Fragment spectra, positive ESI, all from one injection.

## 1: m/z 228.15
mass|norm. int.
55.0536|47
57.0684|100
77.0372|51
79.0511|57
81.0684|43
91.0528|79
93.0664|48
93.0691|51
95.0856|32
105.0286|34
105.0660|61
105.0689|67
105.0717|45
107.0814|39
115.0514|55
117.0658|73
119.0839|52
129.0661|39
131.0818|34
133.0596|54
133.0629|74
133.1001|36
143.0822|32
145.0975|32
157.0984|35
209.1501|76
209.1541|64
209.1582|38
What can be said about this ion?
By mass alone: 107.0814 C3H11N2O2+, 95.0856 C7H11+. No confident formula. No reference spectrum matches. Retention time: 767 s.

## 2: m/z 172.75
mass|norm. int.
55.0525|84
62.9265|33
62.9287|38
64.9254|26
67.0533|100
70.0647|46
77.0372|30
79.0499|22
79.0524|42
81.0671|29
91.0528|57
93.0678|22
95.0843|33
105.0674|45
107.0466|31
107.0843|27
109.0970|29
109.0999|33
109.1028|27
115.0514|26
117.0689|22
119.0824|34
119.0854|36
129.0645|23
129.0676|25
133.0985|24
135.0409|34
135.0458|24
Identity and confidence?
No confident formula. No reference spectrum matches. Retention time: 768 s.

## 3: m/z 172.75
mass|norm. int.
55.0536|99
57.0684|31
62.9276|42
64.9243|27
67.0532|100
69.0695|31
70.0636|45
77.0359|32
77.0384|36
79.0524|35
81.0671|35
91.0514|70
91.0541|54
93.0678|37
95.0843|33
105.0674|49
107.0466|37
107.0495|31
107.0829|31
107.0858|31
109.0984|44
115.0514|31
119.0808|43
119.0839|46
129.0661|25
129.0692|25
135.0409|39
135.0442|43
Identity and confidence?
No confident formula. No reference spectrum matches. Retention time: 769 s.

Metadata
Species named by the depositors: Water
Sample: method: pre-defined method, reversed-phase LC-HRMS; material: river water passive sampler extract
